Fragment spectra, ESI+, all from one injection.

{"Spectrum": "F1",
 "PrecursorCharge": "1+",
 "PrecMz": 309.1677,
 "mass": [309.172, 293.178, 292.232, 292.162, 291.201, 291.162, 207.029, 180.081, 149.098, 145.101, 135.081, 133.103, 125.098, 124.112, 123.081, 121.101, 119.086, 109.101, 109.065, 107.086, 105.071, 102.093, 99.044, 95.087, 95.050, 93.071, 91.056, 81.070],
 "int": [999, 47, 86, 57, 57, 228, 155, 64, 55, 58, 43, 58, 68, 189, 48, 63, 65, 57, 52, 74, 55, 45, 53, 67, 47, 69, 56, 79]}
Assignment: Best ion formula, uncertain: C17H25O5+. This ion alone may not settle the call. RT = 176 s

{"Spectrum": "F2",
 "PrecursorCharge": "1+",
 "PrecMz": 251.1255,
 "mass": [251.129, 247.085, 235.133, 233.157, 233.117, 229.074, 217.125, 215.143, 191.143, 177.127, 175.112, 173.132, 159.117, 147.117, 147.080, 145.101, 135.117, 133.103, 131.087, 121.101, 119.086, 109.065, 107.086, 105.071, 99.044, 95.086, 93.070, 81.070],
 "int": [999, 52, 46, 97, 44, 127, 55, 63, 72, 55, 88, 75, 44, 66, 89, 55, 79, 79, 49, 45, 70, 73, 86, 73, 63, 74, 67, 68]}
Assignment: Small ions: 107.086 C8H11+, 95.086 C7H11+, 93.070 C7H9+, 81.070 C6H9+. RT = 178 s

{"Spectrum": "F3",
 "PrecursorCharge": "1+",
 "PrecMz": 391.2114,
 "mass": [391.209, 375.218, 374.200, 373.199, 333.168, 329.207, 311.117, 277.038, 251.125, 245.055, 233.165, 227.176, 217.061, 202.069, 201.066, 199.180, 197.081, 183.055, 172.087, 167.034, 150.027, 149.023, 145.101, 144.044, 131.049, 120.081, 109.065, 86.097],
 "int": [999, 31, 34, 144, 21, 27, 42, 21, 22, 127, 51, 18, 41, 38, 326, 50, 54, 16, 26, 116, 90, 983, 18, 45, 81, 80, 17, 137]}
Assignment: Small ions: 120.081 C8H10N+, 86.097 C5H12N+. RT = 173 s

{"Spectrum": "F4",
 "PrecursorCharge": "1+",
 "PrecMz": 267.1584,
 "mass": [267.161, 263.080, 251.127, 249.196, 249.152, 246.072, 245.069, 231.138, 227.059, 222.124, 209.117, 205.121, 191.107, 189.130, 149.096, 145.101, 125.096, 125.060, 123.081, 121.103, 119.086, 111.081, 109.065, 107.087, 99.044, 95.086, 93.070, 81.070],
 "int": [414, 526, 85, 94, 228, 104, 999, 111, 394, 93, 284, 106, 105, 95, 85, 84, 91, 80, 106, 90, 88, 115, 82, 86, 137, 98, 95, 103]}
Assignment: The ion is C15H23O4+. RT = 167 s

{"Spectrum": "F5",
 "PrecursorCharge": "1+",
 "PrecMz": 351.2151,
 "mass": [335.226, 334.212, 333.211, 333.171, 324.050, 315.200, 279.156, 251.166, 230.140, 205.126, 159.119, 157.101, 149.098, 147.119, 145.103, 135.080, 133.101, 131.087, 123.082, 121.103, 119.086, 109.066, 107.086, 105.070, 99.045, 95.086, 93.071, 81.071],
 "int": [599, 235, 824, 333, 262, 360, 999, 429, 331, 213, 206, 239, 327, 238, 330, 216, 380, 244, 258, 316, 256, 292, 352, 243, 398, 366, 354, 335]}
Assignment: Small ions: 157.101 C12H13+, 119.086 C9H11+, 107.086 C8H11+, 105.070 C8H9+, 99.045 C5H7O2+, 95.086 C7H11+, 93.071 C7H9+. RT = 171 s

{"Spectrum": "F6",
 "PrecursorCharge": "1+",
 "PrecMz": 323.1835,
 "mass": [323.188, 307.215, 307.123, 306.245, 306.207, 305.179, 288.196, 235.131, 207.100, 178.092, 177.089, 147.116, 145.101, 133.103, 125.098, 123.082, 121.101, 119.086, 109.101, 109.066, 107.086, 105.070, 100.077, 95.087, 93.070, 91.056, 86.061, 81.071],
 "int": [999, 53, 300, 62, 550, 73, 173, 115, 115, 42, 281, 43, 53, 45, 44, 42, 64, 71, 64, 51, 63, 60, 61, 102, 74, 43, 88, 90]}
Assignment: Small ions: 119.086 C9H11+, 109.101 C8H13+, 107.086 C8H11+, 105.070 C8H9+, 93.070 C7H9+, 86.061 C4H8NO+, 81.071 C6H9+. RT = 182 s

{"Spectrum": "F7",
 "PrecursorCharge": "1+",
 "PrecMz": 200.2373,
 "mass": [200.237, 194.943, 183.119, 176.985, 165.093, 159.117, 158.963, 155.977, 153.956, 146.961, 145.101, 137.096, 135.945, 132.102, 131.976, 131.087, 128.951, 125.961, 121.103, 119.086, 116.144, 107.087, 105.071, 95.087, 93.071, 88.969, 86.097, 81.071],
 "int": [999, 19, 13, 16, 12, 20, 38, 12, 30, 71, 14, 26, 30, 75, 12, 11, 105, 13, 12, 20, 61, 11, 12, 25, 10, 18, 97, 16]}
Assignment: The ion is C13H30N+. RT = 173 s

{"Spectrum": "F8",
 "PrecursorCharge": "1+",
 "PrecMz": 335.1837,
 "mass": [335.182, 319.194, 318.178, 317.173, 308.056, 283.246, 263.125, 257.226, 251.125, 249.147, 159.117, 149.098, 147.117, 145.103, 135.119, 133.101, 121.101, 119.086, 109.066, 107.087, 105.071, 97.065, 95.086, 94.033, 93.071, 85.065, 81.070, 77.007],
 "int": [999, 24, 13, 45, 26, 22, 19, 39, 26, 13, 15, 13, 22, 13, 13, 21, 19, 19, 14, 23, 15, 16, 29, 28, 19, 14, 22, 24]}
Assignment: Neutral losses: H2O to 317.173. Small ions: 119.086 C9H11+, 95.086 C7H11+, 93.071 C7H9+, 85.065 C5H9O+, 81.070 C6H9+. RT = 175 s

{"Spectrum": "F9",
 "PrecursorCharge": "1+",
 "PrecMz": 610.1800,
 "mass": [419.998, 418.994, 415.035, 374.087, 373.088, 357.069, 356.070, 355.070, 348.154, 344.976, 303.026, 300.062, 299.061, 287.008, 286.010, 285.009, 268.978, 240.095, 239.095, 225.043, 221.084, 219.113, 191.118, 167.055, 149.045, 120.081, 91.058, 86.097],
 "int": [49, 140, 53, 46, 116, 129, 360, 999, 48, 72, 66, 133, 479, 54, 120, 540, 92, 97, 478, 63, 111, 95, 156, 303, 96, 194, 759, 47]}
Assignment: Likely siloxane background ion. RT = 177 s

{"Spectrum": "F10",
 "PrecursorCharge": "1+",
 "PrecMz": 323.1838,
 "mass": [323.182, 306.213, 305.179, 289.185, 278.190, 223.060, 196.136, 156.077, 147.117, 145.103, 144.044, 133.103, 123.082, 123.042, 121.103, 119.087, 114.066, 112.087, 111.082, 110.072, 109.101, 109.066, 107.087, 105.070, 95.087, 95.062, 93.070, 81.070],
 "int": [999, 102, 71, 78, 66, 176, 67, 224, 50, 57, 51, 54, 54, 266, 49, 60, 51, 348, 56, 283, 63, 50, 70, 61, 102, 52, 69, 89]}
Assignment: Small ions: 156.077 C6H10N3O2+, 109.101 C8H13+, 105.070 C8H9+, 93.070 C7H9+, 81.070 C6H9+. RT = 175 s

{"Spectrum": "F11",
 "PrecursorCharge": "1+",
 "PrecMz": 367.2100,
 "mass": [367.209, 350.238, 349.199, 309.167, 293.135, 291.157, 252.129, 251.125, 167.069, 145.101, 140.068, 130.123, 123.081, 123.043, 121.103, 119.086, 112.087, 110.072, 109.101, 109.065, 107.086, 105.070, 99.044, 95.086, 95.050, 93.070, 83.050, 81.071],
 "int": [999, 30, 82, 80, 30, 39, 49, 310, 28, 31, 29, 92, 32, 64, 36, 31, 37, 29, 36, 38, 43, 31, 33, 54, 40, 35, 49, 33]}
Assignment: Small ions: 119.086 C9H11+, 109.101 C8H13+, 107.086 C8H11+, 105.070 C8H9+, 95.086 C7H11+, 93.070 C7H9+, 83.050 C5H7O+. RT = 177 s

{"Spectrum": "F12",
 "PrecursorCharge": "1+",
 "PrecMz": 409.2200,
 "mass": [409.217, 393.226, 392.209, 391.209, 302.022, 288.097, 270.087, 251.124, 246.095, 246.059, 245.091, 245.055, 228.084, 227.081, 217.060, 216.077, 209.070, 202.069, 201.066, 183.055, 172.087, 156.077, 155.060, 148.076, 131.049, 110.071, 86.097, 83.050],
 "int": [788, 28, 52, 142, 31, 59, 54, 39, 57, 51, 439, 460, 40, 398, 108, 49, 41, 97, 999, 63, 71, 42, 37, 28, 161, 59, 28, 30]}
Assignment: Neutral losses: H2O to 391.209. RT = 167 s

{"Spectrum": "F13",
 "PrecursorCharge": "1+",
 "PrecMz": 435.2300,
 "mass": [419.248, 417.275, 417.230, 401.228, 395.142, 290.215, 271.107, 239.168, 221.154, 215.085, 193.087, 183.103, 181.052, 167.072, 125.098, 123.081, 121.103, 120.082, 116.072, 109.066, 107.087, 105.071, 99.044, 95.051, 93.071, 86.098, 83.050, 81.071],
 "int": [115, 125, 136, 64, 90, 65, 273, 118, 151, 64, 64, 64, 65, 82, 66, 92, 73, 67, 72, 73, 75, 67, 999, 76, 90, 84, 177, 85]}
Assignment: Small ions: 93.071 C7H9+, 86.098 C5H12N+. RT = 179 s

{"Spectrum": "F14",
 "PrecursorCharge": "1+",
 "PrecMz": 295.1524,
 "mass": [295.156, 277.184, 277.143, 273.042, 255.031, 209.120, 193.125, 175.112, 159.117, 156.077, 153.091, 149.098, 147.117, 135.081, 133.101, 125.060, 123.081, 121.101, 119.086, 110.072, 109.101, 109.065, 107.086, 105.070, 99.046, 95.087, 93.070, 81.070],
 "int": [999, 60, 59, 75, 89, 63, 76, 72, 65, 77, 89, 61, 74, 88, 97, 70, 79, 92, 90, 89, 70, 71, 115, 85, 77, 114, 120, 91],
 "ann": ["precursor", "", "C16H21O4+ loss of H2O", "", "", "", "", "C12H15O+", "", "", "C9H13O2+", "", "", "C9H11O+", "", "C7H9O2+", "C8H11O+", "", "C9H11+", "", "C8H13+", "C7H9O+", "C8H11+", "C8H9+", "", "", "C7H9+", "C6H9+"]}
Assignment: Best ion formula, uncertain: C16H23O5+. RT = 175 s

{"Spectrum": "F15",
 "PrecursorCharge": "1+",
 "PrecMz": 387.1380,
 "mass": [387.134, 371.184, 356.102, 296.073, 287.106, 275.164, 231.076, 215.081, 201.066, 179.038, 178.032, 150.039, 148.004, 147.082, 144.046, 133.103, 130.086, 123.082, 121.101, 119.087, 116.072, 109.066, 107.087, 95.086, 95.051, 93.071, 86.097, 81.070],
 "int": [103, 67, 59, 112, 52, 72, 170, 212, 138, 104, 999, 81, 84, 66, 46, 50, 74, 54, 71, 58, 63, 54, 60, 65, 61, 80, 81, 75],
 "ann": ["precursor", "", "", "C17H14NO2S+ loss of C3H9NO2", "", "", "C12H11N2O3+", "C12H11N2O2+", "C11H9N2O2+", "", "C9H8NOS+", "", "", "", "", "", "C6H12NO2+", "", "", "", "", "", "", "C7H11+", "", "C7H9+", "C5H12N+", "C6H9+"]}
Assignment: [M+H]+ of C20H22N2O4S; best candidate, uncertain: CNCCN1C(=O)C(OC(C)=O)C(c2ccc(O)cc2)Sc2ccccc21. Class: Benzothiazepines. This scan alone may not settle the call. RT = 176 s.
Candidates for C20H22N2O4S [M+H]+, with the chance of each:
  CNCCN1C(=O)C(OC(C)=O)C(c2ccc(O)cc2)Sc2ccccc21 67%
  something else 33%

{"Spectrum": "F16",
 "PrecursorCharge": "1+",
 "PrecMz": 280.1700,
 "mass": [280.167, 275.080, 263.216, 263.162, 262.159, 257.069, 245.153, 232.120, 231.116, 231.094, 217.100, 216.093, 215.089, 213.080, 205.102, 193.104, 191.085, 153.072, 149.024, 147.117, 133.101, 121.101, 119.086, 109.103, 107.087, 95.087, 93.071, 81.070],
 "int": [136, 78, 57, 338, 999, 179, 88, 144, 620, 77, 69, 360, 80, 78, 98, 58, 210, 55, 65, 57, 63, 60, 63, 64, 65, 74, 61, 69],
 "ann": ["", "", "", "", "C19H20N+ loss of H2O", "", "", "", "C18H15+ loss of CH7NO", "", "C17H13+ loss of C2H9NO", "C17H12+•", "", "", "C16H13+ loss of C3H9NO", "", "C15H11+ loss of C4H11NO", "", "", "", "", "", "C9H11+", "", "", "", "", "C6H9+"]}
Assignment: Likely E-10-Hydroxynortriptyline, CNCCC=C1c2ccccc2CC(O)c2ccccc21 (C19H21NO, [M+H]+). Class: Dibenzocycloheptenes. RT = 179 s.
Candidates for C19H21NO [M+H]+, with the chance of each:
  E-10-Hydroxynortriptyline, CNCCC=C1c2ccccc2CC(O)c2ccccc21 72%
  something else 28%

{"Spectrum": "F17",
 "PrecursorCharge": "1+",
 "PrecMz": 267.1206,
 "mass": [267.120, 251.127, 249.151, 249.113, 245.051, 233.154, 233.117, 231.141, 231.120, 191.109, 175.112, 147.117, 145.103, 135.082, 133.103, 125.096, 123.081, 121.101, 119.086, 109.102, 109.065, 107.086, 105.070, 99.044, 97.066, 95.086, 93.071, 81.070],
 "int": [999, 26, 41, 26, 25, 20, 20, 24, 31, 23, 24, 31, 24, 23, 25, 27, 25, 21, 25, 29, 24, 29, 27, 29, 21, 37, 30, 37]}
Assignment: The ion is C12H20NaO5+. This ion alone may not settle the call. RT = 174 s

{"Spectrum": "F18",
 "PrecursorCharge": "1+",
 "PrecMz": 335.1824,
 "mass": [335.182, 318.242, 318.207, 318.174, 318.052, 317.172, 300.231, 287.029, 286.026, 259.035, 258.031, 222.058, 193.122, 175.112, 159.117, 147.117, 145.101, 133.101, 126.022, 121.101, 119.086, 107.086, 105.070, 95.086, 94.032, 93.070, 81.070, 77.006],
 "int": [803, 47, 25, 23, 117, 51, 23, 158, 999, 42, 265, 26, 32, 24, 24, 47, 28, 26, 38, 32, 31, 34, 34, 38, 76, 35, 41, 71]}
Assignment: Best ion formula, uncertain: C17H28NaO5+. This ion alone may not settle the call. Some main peaks are unassigned, so the spectrum may be mixed. RT = 168 s

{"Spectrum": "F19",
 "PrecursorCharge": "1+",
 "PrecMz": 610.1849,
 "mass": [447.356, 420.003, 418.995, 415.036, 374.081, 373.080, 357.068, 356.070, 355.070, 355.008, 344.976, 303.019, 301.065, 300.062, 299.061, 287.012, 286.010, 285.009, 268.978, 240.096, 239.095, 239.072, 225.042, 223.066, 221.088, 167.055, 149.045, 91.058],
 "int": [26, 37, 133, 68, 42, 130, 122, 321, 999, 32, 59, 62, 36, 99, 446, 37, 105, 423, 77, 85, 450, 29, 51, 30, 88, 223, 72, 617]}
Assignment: Likely siloxane background ion. RT = 171 s

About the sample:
Source given for the study: Homo sapiens
Mass spectrometer: Q Exactive
Preparation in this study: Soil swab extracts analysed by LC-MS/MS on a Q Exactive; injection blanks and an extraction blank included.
Sample metadata: time: 10 days since placement; treatment: corpse decomposition; health: post rupture; setting: pine forest; material: soil beneath corpse left hip
Title: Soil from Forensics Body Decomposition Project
Keywords: Corpse, Swab, Decomposition
